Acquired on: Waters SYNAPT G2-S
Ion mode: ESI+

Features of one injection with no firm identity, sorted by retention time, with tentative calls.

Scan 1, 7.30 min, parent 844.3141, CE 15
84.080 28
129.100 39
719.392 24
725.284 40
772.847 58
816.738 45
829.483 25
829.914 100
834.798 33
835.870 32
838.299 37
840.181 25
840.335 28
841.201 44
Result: Fragments with one fitting formula: 84.080 C5H10N+. Often a marker: 84.080 (lysine or pipecolate immonium); isomers are possible. The spectrum may be mixed.

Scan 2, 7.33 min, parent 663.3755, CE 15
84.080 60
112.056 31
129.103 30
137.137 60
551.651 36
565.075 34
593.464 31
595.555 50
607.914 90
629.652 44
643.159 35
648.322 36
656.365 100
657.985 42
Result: Fragments with one fitting formula: 84.080 C5H10N+. Often a marker: 84.080 (lysine or pipecolate immonium); isomers are possible. The spectrum may be mixed.

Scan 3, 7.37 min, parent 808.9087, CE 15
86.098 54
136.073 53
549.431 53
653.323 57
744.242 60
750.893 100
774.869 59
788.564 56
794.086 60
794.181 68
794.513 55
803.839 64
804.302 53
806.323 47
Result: Likely multiply charged ion. This ion alone may not settle the call. The spectrum may be mixed.
